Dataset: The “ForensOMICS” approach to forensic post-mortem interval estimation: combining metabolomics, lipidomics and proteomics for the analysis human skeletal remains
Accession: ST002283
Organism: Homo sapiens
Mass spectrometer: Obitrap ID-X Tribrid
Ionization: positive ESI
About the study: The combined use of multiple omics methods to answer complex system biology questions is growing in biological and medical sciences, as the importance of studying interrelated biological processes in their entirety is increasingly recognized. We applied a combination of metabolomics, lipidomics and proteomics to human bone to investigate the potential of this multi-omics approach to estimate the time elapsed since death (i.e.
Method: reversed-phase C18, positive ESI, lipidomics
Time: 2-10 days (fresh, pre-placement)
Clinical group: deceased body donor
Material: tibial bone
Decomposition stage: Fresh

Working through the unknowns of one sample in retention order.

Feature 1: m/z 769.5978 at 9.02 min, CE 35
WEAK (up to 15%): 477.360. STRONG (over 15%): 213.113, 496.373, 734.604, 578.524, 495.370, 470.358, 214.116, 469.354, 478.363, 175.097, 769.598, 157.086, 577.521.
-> Ion formula probably C46H82NaO7+. The spectrum may be mixed.
Assigned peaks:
  157.086: C8H13O3+
  175.097: C8H15O4+
  213.113: C11H17O4+
  469.354: C27H49O6+
  477.360: C29H49O5+
  495.370: C29H51O6+
  577.521: C37H69O4+ loss of C9H13NaO3
  769.598: C46H82NaO7+ precursor

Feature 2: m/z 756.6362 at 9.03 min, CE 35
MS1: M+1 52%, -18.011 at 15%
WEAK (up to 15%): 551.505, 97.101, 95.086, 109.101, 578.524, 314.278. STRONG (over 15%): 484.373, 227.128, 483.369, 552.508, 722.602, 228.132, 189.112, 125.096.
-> Small ions: 125.096 C8H13O+, 109.101 C8H13+, 97.101 C7H13+, 95.086 C7H11+.

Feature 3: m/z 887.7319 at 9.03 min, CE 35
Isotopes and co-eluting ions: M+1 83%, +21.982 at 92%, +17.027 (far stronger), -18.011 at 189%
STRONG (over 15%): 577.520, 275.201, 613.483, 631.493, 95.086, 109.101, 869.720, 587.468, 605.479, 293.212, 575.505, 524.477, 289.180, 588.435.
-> Neutral losses: H2O to 869.720. Small ions: 109.101 C8H13+, 95.086 C7H11+.

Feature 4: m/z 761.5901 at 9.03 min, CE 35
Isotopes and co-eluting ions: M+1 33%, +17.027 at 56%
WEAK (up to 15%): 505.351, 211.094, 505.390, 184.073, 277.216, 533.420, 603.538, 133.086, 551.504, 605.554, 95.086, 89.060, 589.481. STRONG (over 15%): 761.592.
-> Small ions: 133.086 C6H13O3+, 95.086 C7H11+, 89.060 C4H9O2+.

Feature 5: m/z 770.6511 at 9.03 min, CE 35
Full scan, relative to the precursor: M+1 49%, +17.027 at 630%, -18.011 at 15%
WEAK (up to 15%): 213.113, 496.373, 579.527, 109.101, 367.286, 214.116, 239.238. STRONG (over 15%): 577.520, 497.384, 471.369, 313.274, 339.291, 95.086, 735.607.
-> Ion formula probably C45H88NO8+.
Assigned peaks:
  95.086: C7H11+
  109.101: C8H13+
  213.113: C11H17O4+
  239.238: C16H31O+
  313.274: C19H37O3+
  339.291: C21H39O3+
  471.369: C27H51O6+
  497.384: C29H53O6+
  577.520: C37H69O4+ loss of C8H19NO4

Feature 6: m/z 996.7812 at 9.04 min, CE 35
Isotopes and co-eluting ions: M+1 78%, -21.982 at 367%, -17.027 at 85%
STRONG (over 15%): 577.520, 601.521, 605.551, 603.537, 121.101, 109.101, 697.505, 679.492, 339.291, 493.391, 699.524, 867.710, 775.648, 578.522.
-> Small ions: 109.101 C8H13+.

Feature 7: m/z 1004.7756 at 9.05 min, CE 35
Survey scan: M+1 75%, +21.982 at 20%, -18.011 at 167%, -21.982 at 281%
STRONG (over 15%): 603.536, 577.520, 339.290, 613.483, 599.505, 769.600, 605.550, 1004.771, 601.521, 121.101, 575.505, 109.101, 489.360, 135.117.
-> Small ions: 109.101 C8H13+.

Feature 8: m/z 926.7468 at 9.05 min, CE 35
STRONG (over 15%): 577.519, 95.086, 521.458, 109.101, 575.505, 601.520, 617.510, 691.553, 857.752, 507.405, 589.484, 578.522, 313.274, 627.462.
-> Ion formula probably C55H101NNaO8+. This ion alone may not settle the call. Estimated probability 0.71.
Assigned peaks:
  95.086: C7H11+
  109.101: C8H13+
  313.274: C19H37O3+
  507.405: C31H55O5+
  521.458: C33H61O4+
  575.505: C37H67O4+
  589.484: C37H65O5+
  601.520: C39H69O4+
  617.510: C37H70NaO5+
  627.462: C37H64NaO6+
  691.553: C42H75O7+

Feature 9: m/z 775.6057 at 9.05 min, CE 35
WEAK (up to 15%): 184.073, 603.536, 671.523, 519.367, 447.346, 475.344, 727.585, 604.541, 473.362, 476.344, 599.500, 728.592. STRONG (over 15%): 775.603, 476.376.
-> No annotation.

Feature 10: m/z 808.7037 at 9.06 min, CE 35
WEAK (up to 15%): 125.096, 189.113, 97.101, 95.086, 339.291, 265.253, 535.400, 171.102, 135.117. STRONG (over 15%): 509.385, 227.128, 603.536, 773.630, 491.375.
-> Ion formula probably C49H94NO7+. The spectrum may be mixed.
Assigned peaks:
  95.086: C7H11+
  97.101: C7H13+
  125.096: C8H13O+
  171.102: C9H15O3+
  189.113: C9H17O4+
  227.128: C12H19O4+
  265.253: C18H33O+
  339.291: C21H39O3+
  509.385: C30H53O6+
  603.536: C39H71O4+

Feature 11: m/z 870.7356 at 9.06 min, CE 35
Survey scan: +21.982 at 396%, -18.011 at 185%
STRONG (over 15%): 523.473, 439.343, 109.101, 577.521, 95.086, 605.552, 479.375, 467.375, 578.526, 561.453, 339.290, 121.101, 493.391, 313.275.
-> Small ions: 109.101 C8H13+, 95.086 C7H11+.

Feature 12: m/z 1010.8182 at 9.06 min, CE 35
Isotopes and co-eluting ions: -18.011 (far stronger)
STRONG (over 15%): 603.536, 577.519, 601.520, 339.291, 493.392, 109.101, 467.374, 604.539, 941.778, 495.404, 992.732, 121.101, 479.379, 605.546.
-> Small ions: 109.101 C8H13+.

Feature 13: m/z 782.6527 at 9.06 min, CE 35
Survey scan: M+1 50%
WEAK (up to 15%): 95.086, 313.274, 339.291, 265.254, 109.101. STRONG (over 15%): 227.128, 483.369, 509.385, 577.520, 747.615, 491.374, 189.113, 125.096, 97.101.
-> Ion formula probably C46H88NO8+.
Assigned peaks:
  95.086: C7H11+
  97.101: C7H13+
  109.101: C8H13+
  125.096: C8H13O+
  189.113: C9H17O4+
  227.128: C12H19O4+
  265.254: C18H33O+
  313.274: C19H37O3+
  339.291: C21H39O3+
  483.369: C28H51O6+
  509.385: C30H53O6+
  577.520: C37H69O4+
  747.615: C46H83O7+ loss of H2O + NH3

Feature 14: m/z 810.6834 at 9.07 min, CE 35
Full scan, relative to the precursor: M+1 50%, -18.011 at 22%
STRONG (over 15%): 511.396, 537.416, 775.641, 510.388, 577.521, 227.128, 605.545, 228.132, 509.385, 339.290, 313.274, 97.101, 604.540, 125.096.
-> Ion formula probably C48H92NO8+. Estimated probability 0.70.
Assigned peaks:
  97.101: C7H13+
  125.096: C8H13O+
  227.128: C12H19O4+
  313.274: C19H37O3+
  339.290: C21H39O3+
  509.385: C30H53O6+
  537.416: C32H57O6+
  577.521: C37H69O4+

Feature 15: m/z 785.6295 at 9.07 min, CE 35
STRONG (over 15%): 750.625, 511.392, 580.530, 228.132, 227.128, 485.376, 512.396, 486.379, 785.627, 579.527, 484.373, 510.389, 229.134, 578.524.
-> Unassigned. The spectrum may be mixed.

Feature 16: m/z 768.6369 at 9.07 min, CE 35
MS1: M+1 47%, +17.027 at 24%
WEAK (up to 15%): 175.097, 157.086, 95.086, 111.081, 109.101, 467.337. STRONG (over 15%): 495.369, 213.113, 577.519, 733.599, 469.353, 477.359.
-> Ion formula probably C45H86NO8+.
Assigned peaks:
  95.086: C7H11+
  109.101: C8H13+
  111.081: C7H11O+
  157.086: C8H13O3+
  175.097: C8H15O4+
  213.113: C11H17O4+
  467.337: C27H47O6+
  469.353: C27H49O6+
  495.369: C29H51O6+
  577.519: C37H69O4+ loss of C8H17NO4
  733.599: C45H81O7+ loss of H2O + NH3

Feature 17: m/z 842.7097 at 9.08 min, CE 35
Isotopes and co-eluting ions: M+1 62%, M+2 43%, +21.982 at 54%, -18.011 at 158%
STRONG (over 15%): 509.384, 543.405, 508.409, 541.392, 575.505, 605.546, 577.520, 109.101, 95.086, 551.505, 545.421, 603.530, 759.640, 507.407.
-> Small ions: 109.101 C8H13+, 95.086 C7H11+.

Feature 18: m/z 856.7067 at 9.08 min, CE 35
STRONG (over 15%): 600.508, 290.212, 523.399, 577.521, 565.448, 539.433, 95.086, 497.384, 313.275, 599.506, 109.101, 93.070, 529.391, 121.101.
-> Small ions: 109.101 C8H13+, 95.086 C7H11+, 93.070 C7H9+.

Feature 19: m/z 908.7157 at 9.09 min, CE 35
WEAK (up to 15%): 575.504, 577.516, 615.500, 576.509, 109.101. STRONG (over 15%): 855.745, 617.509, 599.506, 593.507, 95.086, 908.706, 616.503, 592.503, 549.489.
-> Small ions: 109.101 C8H13+, 95.086 C7H11+. The spectrum may be mixed.

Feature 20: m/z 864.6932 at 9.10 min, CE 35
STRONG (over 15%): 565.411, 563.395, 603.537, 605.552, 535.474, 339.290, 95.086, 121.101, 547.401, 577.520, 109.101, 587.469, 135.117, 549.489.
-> Small ions: 109.101 C8H13+, 95.086 C7H11+. The spectrum may be mixed.

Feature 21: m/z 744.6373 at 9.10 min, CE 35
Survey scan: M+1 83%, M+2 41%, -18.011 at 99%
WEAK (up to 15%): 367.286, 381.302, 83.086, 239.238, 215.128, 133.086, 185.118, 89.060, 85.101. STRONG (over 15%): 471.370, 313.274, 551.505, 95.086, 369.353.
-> Tentatively CCCCCCCCCCCCCCCC(=O)OC(CO)COCC(COC(=O)CCCC)OC(=O)CCCCCCCCCCCCCCC or a related isomer (C43H82O8, [M+NH4]+). Class: Glycerolipids. Estimated probability 0.52.
Assigned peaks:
  83.086: C6H11+
  85.101: C6H13+
  95.086: C7H11+
  185.118: C10H17O3+
  215.128: C11H19O4+
  239.238: C16H31O+
  313.274: C19H37O3+
  367.286: C22H39O4+
  369.353: C27H45+
  381.302: C23H41O4+
  471.370: C27H51O6+
  551.505: C35H67O4+ loss of C8H19NO4

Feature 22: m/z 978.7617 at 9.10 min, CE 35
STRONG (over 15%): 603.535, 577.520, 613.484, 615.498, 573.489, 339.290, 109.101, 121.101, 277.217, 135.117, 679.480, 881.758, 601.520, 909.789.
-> Small ions: 109.101 C8H13+. The spectrum may be mixed.

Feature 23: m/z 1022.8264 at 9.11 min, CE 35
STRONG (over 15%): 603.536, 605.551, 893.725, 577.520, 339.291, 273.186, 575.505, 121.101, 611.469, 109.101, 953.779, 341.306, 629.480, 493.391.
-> Small ions: 109.101 C8H13+.

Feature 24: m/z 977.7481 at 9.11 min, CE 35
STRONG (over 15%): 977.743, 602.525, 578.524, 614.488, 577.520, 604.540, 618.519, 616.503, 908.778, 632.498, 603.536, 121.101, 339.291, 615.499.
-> No confident match or formula. The spectrum may be mixed.

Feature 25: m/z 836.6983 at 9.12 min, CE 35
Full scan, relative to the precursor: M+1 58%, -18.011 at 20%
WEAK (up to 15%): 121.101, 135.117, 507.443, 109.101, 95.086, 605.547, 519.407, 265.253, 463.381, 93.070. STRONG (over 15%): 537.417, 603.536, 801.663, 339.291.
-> Ion formula probably C50H94NO8+.
Assigned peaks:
  93.070: C7H9+
  95.086: C7H11+
  109.101: C8H13+
  265.253: C18H33O+
  339.291: C21H39O3+
  463.381: C29H51O4+
  507.443: C32H59O4+
  537.417: C32H57O6+
  603.536: C39H71O4+
  801.663: C50H89O7+ loss of H2O + NH3

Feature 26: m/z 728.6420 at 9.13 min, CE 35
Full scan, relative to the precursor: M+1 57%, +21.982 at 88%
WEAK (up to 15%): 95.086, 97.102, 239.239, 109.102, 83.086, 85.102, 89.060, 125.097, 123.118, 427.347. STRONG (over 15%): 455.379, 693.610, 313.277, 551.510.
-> The ion is C43H86NO7+.

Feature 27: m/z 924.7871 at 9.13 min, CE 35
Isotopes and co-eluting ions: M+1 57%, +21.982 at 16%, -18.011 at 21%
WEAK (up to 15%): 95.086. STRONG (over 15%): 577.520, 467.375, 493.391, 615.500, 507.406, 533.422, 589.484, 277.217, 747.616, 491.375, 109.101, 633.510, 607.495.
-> Ion formula probably C55H106NO9+.
Assigned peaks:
  95.086: C7H11+
  109.101: C8H13+
  277.217: C18H29O2+
  467.375: C28H51O5+
  491.375: C30H51O5+
  493.391: C30H53O5+
  507.406: C31H55O5+
  577.520: C37H69O4+
  607.495: C37H67O6+

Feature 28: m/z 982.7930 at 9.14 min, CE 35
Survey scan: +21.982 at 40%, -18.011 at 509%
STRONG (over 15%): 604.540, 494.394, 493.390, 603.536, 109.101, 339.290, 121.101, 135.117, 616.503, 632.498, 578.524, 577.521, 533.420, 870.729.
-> Small ions: 109.101 C8H13+.

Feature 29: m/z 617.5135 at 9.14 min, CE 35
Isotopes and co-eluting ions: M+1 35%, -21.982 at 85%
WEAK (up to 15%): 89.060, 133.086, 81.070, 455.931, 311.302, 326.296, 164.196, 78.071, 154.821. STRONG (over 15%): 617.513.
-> Ion formula probably C37H70NaO5+.
Assigned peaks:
  81.070: C6H9+
  326.296: C24H38+•
  617.513: C37H70NaO5+ precursor
